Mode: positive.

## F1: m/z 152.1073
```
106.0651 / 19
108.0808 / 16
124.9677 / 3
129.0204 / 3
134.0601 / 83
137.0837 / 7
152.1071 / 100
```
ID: Tentative composition C9H14NO+. It comes off at 1.3 min.

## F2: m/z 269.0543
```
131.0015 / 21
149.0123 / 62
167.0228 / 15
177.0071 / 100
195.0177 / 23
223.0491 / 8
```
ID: Reads as metal adduct ion. It comes off at 1.2 min.

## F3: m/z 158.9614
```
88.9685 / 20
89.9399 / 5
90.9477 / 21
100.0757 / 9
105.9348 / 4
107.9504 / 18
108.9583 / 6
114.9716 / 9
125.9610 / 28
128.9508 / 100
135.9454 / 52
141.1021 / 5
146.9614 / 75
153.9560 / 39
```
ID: Reads as inorganic or metal-containing ion. It comes off at 1.2 min.

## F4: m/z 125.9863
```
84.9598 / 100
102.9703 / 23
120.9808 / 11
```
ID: Probably not a sample metabolite as such: calcium adduct ion, CaC3H4NO2+. It comes off at 1.3 min.

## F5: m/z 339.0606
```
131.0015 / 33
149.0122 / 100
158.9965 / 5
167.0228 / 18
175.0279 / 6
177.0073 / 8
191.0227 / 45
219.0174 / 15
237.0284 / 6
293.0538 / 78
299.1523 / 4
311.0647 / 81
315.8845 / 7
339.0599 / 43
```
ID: Reads as metal adduct ion. It comes off at 1.3 min.

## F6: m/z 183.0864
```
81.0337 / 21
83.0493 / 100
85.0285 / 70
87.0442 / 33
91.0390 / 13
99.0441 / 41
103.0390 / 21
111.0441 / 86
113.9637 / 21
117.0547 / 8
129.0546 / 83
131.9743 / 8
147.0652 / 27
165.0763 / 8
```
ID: Likely Mannitol, OCC(O)C(O)C(O)C(O)CO or a close isomer (C6H14O6, [M+H]+). Class: Organooxygen compounds. It comes off at 1.1 min.
Candidates for C6H14O6 [M+H]+, with the chance of each: 0.72 Mannitol, OCC(O)C(O)C(O)C(O)CO | 0.28 something else
Peaks: 165.0763 C6H13O5+ loss of H2O | 147.0652 C6H11O4+ loss of 2 H2O | 129.0546 C6H9O3+ loss of 3 H2O | 117.0547 C5H9O3+ loss of CH6O3 | 111.0441 C6H7O2+ loss of H8O4 | 103.0390 C4H7O3+ loss of C2H8O3 | 99.0441 C5H7O2+ loss of CH8O4 | 91.0390 C3H7O3+ loss of C3H8O3 | 87.0442 C4H7O2+ loss of C2H8O4 | 85.0285 C4H5O2+ loss of C2H10O4 | 83.0493 C5H7O+ | 81.0337 C5H5O+

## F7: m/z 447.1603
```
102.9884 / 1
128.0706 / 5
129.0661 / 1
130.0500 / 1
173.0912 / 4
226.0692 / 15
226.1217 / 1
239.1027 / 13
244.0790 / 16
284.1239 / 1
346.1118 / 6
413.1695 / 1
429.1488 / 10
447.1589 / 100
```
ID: Losses from the precursor: H2O to 429.1488. Ranked ion formulas (unconfirmed): C18H27N2O11+ (score 0.61, explains 92%); C22H27N2O6S+ (score 0.13, explains 96%). If right, neutral C18H26N2O11, [M+H]+. If C18H27N2O11+: assigned ions: 429.1488 C18H25N2O10+, 346.1118 C14H20NO9+, 239.1027 C11H15N2O4+, 226.1217 C15H16NO+, 173.0912 C7H13N2O3+, 130.0500 C5H8NO3+, 129.0661 C5H9N2O2+, 128.0706 C6H10NO2+. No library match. It comes off at 1.3 min.

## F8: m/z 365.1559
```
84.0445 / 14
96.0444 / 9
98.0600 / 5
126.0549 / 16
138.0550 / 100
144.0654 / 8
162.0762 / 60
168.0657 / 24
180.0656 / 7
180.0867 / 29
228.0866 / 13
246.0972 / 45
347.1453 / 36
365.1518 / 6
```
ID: Ion C14H25N2O9+, likely [M+H]+ of C14H24N2O9; structure open. It comes off at 1.3 min.
Candidates for C14H26N2O10 [M+H-H2O]+, with the chance of each: 0.07 CC(=O)NC1C(OC(C(O)CO)C(O)C(N)C=O)OC(CO)C(O)C1O | 0.05 beta-glucosaminyl-(1->4)-N-acetyl-glucosamine, CC(=O)NC1C(O)OC(CO)C(OC2OC(CO)C(O)C(O)C2N)C1O | 0.88 something else
Peaks: 365.1518 C14H25N2O9+ (precursor) | 347.1453 C14H23N2O8+ loss of H2O | 246.0972 C10H16NO6+ | 228.0866 C10H14NO5+ | 180.0867 C6H14NO5+ | 180.0656 C9H10NO3+ | 168.0657 C8H10NO3+ | 162.0762 C6H12NO4+ | 144.0654 C6H10NO3+ | 138.0550 C7H8NO2+ | 126.0549 C6H8NO2+ | 98.0600 C5H8NO+ | 96.0444 C5H6NO+ | 84.0445 C4H6NO+

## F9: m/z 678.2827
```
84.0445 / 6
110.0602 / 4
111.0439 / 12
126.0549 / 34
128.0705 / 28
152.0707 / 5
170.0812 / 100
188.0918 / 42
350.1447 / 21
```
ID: Ranked ion formulas (unconfirmed): C26H48NO19+ (score 0.51, explains 100%). If C26H48NO19+: peaks explained: 350.1447 C14H24NO9+, 188.0918 C8H14NO4+, 170.0812 C8H12NO3+, 152.0707 C8H10NO2+, 128.0705 C6H10NO2+, 126.0549 C6H8NO2+, 111.0439 C6H7O2+, 110.0602 C6H8NO+, 84.0445 C4H6NO+. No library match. It comes off at 1.3 min.

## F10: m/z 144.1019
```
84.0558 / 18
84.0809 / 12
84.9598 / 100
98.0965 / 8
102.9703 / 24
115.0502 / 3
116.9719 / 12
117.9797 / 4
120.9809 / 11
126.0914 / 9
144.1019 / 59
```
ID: Ion formula C7H14NO2+; adduct and structure open. Much of the strong signal is not assigned to this ion. It comes off at 1.1 min.

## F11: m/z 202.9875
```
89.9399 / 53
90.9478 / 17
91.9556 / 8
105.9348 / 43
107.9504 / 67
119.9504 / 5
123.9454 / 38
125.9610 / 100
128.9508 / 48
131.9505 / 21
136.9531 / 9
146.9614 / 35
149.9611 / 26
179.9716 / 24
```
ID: Reads as inorganic or metal-containing ion. It comes off at 1.3 min.

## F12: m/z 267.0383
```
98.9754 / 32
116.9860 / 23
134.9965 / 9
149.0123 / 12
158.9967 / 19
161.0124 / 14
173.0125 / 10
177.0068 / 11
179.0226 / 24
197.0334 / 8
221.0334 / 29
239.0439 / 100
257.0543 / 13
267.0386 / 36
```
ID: Reads as metal adduct ion. It comes off at 1.1 min.

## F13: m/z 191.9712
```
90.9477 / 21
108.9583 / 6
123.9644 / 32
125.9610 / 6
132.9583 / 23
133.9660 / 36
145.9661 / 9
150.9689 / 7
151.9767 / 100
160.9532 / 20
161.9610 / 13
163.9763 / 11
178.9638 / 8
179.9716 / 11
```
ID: Reads as inorganic or metal-containing ion. It comes off at 1.2 min.

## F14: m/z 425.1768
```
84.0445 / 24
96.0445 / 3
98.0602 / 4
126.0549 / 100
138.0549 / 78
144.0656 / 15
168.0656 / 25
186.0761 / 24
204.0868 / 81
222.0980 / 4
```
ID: Tentatively NAGOS-2, CC(=O)NC1C(O)OC(CO)C(OC2OC(CO)C(O)C(O)C2NC(C)=O)C1O or a related isomer (C16H28N2O11, [M+H]+). Class: Organooxygen compounds. It comes off at 1.3 min.
Candidates for C16H28N2O11 [M+H]+, with the chance of each: 0.35 NAGOS-2, CC(=O)NC1C(O)OC(CO)C(OC2OC(CO)C(O)C(O)C2NC(C)=O)C1O | 0.20 GlcpNAc-(1->3)-GalpNAc, CC(=O)NC1C(OC2C(O)C(CO)OC(O)C2NC(C)=O)OC(CO)C(O)C1O | 0.05 CC(=O)NC1C(O)OC(COC2OC(CO)C(O)C(O)C2NC(C)=O)C(O)C1O | 0.04 alpha-GalpNAc-(1->3)-GalfNAc, CC(=O)NC1C(OC2C(NC(C)=O)C(O)OC2C(O)CO)OC(CO)C(O)C1O | 0.36 something else
Peaks: 222.0980 C8H16NO6+ | 204.0868 C8H14NO5+ | 186.0761 C8H12NO4+ | 168.0656 C8H10NO3+ | 144.0656 C6H10NO3+ | 138.0549 C7H8NO2+ | 126.0549 C6H8NO2+ | 84.0445 C4H6NO+

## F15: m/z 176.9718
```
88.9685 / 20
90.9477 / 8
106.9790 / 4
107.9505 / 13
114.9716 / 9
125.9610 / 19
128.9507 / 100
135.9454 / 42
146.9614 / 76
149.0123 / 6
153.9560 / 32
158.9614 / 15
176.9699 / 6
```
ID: Reads as inorganic or metal-containing ion. It comes off at 1.3 min.

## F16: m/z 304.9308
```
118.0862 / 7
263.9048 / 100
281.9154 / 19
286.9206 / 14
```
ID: Reads as inorganic or metal-containing ion. It comes off at 1.1 min.

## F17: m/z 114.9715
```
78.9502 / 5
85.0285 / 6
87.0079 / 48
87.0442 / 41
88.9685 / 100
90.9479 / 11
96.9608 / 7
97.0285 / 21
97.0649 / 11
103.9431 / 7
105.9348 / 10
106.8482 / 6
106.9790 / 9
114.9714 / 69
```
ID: No formula scored well. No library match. It comes off at 1.3 min.

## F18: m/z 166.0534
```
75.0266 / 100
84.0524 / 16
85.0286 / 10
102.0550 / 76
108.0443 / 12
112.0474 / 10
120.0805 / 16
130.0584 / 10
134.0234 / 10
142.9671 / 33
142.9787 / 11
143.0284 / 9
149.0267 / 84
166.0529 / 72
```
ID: Tentatively Methionine sulfoxide, C[S+]([O-])CCC(N)C(=O)O (C5H11NO3S, [M+H]+). This spectrum alone may not be enough to confirm it. It comes off at 1.1 min.
Candidates for C5H11NO3S [M+H]+, with the chance of each: 0.61 Methionine sulfoxide, C[S+]([O-])CCC(N)C(=O)O | 0.39 something else
Peaks: 166.0529 C5H12NO3S+ (precursor) | 149.0267 C5H9O3S+ loss of NH3 | 102.0550 C4H8NO2+ loss of CH4OS | 85.0286 C4H5O2+ loss of CH7NOS | 75.0266 C3H7S+ loss of C2H5NO3

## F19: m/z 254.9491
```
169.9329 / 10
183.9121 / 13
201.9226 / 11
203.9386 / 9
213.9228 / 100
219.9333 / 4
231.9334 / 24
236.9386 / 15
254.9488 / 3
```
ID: Reads as inorganic or metal-containing ion. It comes off at 1.1 min.

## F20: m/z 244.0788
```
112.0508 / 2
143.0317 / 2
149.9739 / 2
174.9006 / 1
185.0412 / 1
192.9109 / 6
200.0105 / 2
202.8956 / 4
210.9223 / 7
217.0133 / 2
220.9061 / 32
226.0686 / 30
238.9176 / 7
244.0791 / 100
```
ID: Ion C8H15NNaO6+, likely [M+Na]+ of C8H15NO6; structure open. It comes off at 1.3 min.

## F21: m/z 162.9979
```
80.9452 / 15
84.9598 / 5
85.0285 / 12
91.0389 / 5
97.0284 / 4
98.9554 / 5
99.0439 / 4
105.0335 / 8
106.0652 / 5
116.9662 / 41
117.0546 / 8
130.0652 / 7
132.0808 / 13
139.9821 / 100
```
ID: Reads as inorganic or metal-containing ion. It comes off at 1.2 min.

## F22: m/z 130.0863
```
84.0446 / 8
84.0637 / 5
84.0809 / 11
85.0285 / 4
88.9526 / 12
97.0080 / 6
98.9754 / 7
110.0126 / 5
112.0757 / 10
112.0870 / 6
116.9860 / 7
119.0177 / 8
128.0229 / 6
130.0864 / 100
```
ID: Ion formula C6H12NO2+; adduct and structure open. It comes off at 1.1 min.

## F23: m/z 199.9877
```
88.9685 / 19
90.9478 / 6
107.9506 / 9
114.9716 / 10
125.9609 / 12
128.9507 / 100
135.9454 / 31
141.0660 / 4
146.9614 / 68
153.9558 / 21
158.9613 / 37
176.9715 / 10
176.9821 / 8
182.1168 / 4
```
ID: Reads as inorganic or metal-containing ion. It comes off at 1.3 min.

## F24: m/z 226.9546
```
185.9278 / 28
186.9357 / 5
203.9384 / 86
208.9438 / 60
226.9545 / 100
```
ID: Reads as inorganic or metal-containing ion. It comes off at 1.1 min.

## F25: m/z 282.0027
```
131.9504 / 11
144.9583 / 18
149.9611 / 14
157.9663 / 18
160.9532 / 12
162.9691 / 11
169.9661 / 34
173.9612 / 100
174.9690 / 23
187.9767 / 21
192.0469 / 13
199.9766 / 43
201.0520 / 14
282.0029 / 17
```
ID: Reads as inorganic or metal-containing ion. It comes off at 1.1 min.

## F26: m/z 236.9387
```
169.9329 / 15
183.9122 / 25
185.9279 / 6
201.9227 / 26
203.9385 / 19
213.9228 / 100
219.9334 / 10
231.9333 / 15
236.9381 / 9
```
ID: Reads as inorganic or metal-containing ion. It comes off at 1.1 min.

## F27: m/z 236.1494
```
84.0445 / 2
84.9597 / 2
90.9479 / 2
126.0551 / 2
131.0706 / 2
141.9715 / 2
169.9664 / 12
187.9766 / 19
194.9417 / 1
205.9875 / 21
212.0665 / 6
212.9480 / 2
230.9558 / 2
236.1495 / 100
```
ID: Low-mass fragments fit 131.0706 C6H11O3+. No formula scored well. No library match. It comes off at 1.3 min.

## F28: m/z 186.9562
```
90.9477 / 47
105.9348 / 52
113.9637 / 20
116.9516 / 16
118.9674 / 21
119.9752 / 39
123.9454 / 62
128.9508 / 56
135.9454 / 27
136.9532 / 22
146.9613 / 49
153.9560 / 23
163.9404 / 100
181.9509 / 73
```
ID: Reads as inorganic or metal-containing ion. It comes off at 1.2 min.

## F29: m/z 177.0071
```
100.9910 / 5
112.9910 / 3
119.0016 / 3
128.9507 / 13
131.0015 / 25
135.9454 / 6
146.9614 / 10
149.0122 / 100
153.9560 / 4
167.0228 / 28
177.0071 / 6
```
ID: Reads as metal adduct ion. It comes off at 1.2 min.
